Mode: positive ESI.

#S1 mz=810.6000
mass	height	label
146.982	783
184.073	1000	C5H15NO4P+
605.550	346	C39H73O4+
627.532	920	C41H71O4+
751.524	720	C43H76O8P+
810.598	499	precursor
Interpretation: Tentatively the lipid PC 38:4 (C46H84NO8P, [M+H]+). The call may need more than this one scan. Estimated probability 0.64. tR 60.5 min.

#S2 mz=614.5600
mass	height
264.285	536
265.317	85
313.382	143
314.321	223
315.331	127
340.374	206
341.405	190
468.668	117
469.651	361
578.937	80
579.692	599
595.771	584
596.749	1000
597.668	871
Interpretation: Reads as inorganic or metal-containing ion. Estimated probability 0.65. tR 62.2 min.

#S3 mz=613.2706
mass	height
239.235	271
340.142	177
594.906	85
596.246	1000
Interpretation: Formula candidates: C27H41N4O12+ (84% of fragment height). Neutral losses: NH3 to 596.246. tR 50.0 min.

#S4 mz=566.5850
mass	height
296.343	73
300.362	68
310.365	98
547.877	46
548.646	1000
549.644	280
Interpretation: Best ion formula, uncertain: C37H76NO2+. A better scan would help confirm this. tR 59.7 min.

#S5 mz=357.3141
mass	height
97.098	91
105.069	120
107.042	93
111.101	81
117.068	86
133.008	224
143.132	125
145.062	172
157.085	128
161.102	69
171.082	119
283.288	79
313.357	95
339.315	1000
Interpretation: Best ion formula, uncertain: C25H41O+. A better scan would help confirm this. Some main peaks are unassigned, so the spectrum may be mixed. tR 52.6 min.

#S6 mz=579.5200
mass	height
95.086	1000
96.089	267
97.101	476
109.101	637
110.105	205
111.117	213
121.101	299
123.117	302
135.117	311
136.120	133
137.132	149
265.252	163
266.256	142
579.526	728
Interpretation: Small ions: 137.132 C10H17+, 135.117 C10H15+, 123.117 C9H15+, 121.101 C9H13+, 111.117 C8H15+, 109.101 C8H13+, 97.101 C7H13+, 95.086 C7H11+. tR 51.6 min.

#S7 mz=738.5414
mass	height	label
349.340	205
376.316	66
390.302	1000	C24H40NO3+
391.072	44
720.679	191
Interpretation: Best ion formula, uncertain: C42H77NO7P+. tR 57.7 min.

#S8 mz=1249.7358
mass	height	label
388.121	84	C14H23NNaO10+
884.606	897
1046.660	253	C52H97NNaO18+
1249.739	1000	precursor
Interpretation: [M+Na]+ of C60H110N2O23; a weak lead is CCCCCCCCCCCCCC=CC(O)C(COC1OC(CO)C(OC2OC(CO)C(OC3OC(CO)C(O)C(O)C3NC(C)=O)C(OC3OC(CO)C(O)C(O)C3O)C2O)C(O)C1O)NC(=O)CCCCCCCCCCCCCCC or something close to it. Class: Sphingolipids. Estimated probability 0.52. tR 49.8 min.

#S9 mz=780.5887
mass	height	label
390.355	1000	C22H48NO4+
391.356	350	C26H47O2+
762.693	146
Interpretation: Likely the lipid PE 40:3 (C45H84NO8P, [M+H-H2O]+). Estimated probability 0.74. tR 61.0 min.

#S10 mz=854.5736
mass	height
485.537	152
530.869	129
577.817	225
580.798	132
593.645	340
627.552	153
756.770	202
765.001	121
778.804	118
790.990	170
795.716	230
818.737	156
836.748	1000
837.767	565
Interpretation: Best ion formula, uncertain: C43H85NO13P+. Some main peaks are unassigned, so the spectrum may be mixed. tR 51.4 min.

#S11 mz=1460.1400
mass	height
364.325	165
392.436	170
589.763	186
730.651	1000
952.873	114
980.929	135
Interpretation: Best ion formula, uncertain: C82H161N2O14P2+. This ion alone may not settle the call. Some main peaks are unassigned, so the spectrum may be mixed. tR 61.6 min.

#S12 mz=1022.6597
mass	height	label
252.269	202	C17H34N+
264.269	1000	C18H34N+
272.258	54	C16H34NO2+
282.279	97	C18H36NO+
506.493	71	C33H64NO2+
518.493	231	C34H64NO2+
520.509	112
536.503	95
Interpretation: C52H96NO18+; most likely C52H95NO18 as [M+H]+. No structure assigned. Estimated probability 0.91. tR 50.1 min.
Structure candidates for C52H95NO18 [M+H]+, most likely first: 30% CCCCCCC=CCCCCCCCC(=O)NC(COC1OC(CO)C(OC2OC(CO)C(OC3OC(CO)C(O)C(O)C3O)C(O)C2O)C(O)C1O)C(O)C=CCCCCCCCCCCCCC | 17% iGb3Cer d18:1/16:1, CCCCCCC=CCCCCCCCC(=O)NC(COC1OC(CO)C(OC2OC(CO)C(O)C(OC3OC(CO)C(O)C(O)C3O)C2O)C(O)C1O)C(O)C=CCCCCCCCCCCCCC | 53% not listed

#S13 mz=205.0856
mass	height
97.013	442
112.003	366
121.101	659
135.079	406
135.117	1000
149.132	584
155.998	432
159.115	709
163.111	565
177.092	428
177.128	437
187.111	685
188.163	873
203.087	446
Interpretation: Best ion formula, uncertain: C12H13O3+. The call may need more than this one scan. tR 51.9 min.

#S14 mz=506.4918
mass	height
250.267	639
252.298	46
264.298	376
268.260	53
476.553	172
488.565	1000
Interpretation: Composition C33H64NO2+; not identified further. A better scan would help confirm this. Some main peaks are unassigned, so the spectrum may be mixed. tR 55.7 min.

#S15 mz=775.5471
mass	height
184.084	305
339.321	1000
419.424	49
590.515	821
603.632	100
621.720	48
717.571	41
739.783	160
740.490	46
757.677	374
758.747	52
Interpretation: Best ion formula, uncertain: C42H80O10P+. A better scan would help confirm this. tR 50.7 min.

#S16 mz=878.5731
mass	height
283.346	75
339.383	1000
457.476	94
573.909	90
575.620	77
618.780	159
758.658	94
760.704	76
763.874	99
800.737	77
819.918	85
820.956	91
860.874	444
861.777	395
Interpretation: Best ion formula, uncertain: C45H85NO13P+. tR 50.5 min.

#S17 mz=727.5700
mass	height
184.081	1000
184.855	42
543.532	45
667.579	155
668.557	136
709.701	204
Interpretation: Formula candidates: C39H81N2NaO6P+ (69% of fragment height). tR 51.7 min.

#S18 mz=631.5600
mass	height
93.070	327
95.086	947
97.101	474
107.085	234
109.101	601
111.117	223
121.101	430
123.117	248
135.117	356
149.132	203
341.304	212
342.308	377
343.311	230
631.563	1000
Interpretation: Formula candidates: C36H75N2O6+ (87% of fragment height). Small ions: 149.132 C11H17+, 135.117 C10H15+, 123.117 C9H15+, 121.101 C9H13+, 111.117 C8H15+, 109.101 C8H13+, 107.085 C8H11+, 97.101 C7H13+, 95.086 C7H11+, 93.070 C7H9+. tR 54.4 min.

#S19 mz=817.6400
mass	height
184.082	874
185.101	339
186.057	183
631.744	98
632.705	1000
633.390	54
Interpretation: Best ion formula, uncertain: C45H90N2O8P+. tR 61.1 min.

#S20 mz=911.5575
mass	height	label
282.981	509
629.612	285
650.886	43
651.610	1000	C45H79O2+
669.656	64
Interpretation: Best ion formula, uncertain: C47H85NaO13P+. A better scan would help confirm this. Estimated probability 0.66. tR 53.2 min.

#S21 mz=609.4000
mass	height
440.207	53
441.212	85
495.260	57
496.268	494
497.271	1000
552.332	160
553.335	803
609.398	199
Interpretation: Formula candidates: C34H57O9+ (67% of fragment height). tR 60.1 min.

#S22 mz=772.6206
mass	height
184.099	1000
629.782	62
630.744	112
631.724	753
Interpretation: Best ion formula, uncertain: C44H87NO7P+. Some main peaks are unassigned, so the spectrum may be mixed. tR 59.9 min.

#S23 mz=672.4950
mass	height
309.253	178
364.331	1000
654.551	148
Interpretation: Best ion formula, uncertain: C37H71NO7P+. A better scan would help confirm this. tR 55.7 min.

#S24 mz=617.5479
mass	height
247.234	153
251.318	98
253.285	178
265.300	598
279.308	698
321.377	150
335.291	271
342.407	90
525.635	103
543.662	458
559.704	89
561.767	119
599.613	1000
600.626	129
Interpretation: Composition C40H73O4+; not identified further. A better scan would help confirm this. tR 53.3 min.

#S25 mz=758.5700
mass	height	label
184.037	1000	C4H11NO5P+
603.616	161
617.635	111
Interpretation: Best ion formula, uncertain: C42H81NO8P+. Class: Glycerophospholipids. Estimated probability 0.69. tR 58.0 min.

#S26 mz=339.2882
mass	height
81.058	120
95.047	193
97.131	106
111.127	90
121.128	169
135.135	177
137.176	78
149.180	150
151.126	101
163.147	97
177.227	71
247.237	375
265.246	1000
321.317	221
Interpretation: Composition C21H39O3+; not identified further. A better scan would help confirm this. Some main peaks are unassigned, so the spectrum may be mixed. tR 53.2 min.

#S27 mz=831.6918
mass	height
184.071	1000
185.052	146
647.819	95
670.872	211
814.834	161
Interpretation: Best ion formula, uncertain: C47H96N2O7P+. tR 61.7 min.

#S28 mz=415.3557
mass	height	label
95.086	1000	C7H11+
97.101	328	C7H13+
103.054	66	C8H7+
105.070	455	C8H9+
109.101	570	C8H13+
111.117	153	C8H15+
121.065	182	C8H9O+
123.117	250	C9H15+
137.132	90	C10H17+
Interpretation: Best ion formula, uncertain: C28H47O2+. Estimated probability 0.81. tR 53.1 min.

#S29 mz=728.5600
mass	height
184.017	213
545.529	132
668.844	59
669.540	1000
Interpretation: Composition C41H79NO7P+; not identified further. A better scan would help confirm this. tR 53.6 min.

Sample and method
Species: Homo sapiens
MS platform: LTQ Orbitrap Velos
Sample: extract: MPLEx chloroform/methanol, lipid phase; method: lipidomics, positive mode, LC-MS/MS, LTQ Orbitrap Velos; material: primary human airway epithelial cells; time: 12 h; treatment: icMERS-CoV infection
Data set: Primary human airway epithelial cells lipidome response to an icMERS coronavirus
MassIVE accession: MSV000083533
